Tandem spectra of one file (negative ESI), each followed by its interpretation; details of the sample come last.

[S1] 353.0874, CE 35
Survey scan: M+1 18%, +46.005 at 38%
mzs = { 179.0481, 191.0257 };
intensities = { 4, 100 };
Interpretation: Composition C16H17O9-; not identified further. This scan alone may not settle the call. Some main peaks are unassigned, so the spectrum may be mixed. It comes off at 2205 s.

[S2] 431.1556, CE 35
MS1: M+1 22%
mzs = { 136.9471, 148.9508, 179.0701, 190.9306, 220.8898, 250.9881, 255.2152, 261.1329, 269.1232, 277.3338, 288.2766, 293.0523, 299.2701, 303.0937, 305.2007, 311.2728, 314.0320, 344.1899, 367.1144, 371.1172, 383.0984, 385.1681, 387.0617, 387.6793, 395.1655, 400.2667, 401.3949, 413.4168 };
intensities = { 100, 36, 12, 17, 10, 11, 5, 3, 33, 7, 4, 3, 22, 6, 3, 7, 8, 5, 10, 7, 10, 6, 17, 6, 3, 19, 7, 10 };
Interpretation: Best ion formula, uncertain: C19H27O11-. This scan alone may not settle the call. Some main peaks are unassigned, so the spectrum may be mixed. It comes off at 2205 s.

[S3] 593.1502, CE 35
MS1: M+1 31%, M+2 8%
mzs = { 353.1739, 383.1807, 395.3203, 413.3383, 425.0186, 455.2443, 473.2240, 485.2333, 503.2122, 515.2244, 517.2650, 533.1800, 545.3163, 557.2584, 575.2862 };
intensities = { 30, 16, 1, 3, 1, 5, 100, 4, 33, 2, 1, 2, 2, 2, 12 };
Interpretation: Best ion formula, uncertain: C27H29O15-. This scan alone may not settle the call. Some main peaks are unassigned, so the spectrum may be mixed. It comes off at 2208 s.

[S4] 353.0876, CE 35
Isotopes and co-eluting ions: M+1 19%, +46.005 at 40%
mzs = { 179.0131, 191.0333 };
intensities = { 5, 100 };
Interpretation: Composition C16H17O9-; not identified further. This scan alone may not settle the call. It comes off at 2208 s.

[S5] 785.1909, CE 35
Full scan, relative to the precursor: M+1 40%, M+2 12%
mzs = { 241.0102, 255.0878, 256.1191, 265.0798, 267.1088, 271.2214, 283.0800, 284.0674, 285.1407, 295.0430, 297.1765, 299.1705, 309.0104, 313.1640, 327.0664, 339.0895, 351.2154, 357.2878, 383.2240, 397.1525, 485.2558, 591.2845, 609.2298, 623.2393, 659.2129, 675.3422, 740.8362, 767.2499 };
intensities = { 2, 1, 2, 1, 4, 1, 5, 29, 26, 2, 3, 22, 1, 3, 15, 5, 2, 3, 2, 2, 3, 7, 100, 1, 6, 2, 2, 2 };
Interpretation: Best ion formula, uncertain: C37H37O19-. This scan alone may not settle the call. It comes off at 2220 s.

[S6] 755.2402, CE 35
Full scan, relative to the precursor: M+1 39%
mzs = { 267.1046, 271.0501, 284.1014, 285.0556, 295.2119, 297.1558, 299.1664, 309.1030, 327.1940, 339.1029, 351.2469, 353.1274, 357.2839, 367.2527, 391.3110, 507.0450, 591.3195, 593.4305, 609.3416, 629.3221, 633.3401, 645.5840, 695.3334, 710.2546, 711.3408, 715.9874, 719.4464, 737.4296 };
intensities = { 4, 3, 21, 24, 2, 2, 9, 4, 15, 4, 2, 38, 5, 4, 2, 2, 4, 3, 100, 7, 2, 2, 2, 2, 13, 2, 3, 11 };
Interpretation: Best ion formula, uncertain: C34H43O19-. This scan alone may not settle the call. Some main peaks are unassigned, so the spectrum may be mixed. It comes off at 2228 s.

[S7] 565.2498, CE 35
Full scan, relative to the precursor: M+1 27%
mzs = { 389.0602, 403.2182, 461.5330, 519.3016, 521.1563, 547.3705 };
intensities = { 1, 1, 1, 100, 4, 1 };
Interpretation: Best ion formula, uncertain: C25H41O14-. This scan alone may not settle the call. Some main peaks are unassigned, so the spectrum may be mixed. It comes off at 2245 s.

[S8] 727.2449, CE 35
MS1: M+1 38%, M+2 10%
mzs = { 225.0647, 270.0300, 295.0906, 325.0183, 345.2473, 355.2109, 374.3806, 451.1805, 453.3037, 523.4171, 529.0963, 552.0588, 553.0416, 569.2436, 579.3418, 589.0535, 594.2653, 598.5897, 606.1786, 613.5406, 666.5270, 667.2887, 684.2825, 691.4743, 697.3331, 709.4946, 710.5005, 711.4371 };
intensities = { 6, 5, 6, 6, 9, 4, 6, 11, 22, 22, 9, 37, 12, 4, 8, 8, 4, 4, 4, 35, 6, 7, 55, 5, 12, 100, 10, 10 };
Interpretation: Best ion formula, uncertain: C33H43O18-. This scan alone may not settle the call. Some main peaks are unassigned, so the spectrum may be mixed. It comes off at 2248 s.

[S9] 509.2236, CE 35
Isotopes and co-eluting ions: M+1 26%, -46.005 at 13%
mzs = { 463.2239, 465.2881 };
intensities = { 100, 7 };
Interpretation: Best ion formula, uncertain: C22H37O13-. It comes off at 2254 s.

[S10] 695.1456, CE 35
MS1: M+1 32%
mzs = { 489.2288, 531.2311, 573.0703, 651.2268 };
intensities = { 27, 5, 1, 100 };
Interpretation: Composition C30H31O19-; not identified further. This scan alone may not settle the call. Some main peaks are unassigned, so the spectrum may be mixed. It comes off at 2258 s.

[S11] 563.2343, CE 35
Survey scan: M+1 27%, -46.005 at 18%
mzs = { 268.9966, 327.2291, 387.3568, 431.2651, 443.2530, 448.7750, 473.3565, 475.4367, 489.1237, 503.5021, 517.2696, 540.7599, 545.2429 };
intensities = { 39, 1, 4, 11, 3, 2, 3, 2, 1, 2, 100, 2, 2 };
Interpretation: Best ion formula, uncertain: C25H39O14-. This scan alone may not settle the call. Some main peaks are unassigned, so the spectrum may be mixed. It comes off at 2258 s.

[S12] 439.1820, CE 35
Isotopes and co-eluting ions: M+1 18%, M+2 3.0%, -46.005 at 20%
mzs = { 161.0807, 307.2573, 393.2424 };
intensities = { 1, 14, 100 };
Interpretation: Best ion formula, uncertain: C18H31O12-. Some main peaks are unassigned, so the spectrum may be mixed. It comes off at 2269 s.

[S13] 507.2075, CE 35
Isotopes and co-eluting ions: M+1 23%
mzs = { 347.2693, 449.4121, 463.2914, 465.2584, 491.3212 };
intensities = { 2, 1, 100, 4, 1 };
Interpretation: Best ion formula, uncertain: C22H35O13-. This scan alone may not settle the call. Some main peaks are unassigned, so the spectrum may be mixed. It comes off at 2277 s.

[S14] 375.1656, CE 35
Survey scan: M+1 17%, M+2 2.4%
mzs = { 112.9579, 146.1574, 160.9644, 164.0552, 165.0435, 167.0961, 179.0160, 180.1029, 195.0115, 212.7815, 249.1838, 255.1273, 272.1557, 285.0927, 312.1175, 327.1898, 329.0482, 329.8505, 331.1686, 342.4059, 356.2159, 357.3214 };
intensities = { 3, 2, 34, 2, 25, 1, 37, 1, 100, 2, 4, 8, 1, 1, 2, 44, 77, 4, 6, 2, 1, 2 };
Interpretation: Composition C17H27O9-; not identified further. This scan alone may not settle the call. Some main peaks are unassigned, so the spectrum may be mixed. It comes off at 2281 s.

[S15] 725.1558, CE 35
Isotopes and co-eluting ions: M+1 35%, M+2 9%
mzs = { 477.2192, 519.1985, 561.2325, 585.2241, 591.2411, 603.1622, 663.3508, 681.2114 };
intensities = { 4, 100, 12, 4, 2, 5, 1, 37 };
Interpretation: Composition C31H33O20-; not identified further. This scan alone may not settle the call. It comes off at 2285 s.

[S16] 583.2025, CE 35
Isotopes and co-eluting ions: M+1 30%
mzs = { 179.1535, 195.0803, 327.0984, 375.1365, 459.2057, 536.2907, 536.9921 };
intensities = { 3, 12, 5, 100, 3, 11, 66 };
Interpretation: Best ion formula, uncertain: C27H35O14-. This scan alone may not settle the call. Some main peaks are unassigned, so the spectrum may be mixed. It comes off at 2290 s.

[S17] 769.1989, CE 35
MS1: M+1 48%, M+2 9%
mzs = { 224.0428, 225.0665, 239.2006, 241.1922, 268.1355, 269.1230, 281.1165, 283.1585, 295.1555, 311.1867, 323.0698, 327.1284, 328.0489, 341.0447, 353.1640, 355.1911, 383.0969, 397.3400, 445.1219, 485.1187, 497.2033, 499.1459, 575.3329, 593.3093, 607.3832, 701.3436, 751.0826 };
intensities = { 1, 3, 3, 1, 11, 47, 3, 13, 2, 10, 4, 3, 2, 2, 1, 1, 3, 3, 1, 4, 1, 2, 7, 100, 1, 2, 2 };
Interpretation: Best ion formula, uncertain: C37H37O18-. This scan alone may not settle the call. Some main peaks are unassigned, so the spectrum may be mixed. It comes off at 2297 s.

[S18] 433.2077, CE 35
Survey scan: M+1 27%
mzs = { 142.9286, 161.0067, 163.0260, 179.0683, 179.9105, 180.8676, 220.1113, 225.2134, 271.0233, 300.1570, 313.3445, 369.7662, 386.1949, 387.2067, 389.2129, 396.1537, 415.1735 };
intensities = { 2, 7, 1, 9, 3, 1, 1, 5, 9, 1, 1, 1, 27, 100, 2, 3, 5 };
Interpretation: Best ion formula, uncertain: C20H33O10-. This scan alone may not settle the call. It comes off at 2298 s.

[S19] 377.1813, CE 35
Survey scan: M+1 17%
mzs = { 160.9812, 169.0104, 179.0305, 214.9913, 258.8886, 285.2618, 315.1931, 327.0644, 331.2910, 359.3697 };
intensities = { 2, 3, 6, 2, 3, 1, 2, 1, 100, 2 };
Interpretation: Best ion formula, uncertain: C17H29O9-. This scan alone may not settle the call. Some main peaks are unassigned, so the spectrum may be mixed. It comes off at 2316 s.

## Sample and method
Listed for the study as a whole: Petroselinum crispum, blank sample
Acquired on: LTQ-FT (Thermo Fisher Scientific)
This injection: treatment: cultivation shelf grown; cultivar: Paramount; organism: Petroselinum crispum
Project: LC-MS analysis of parsley
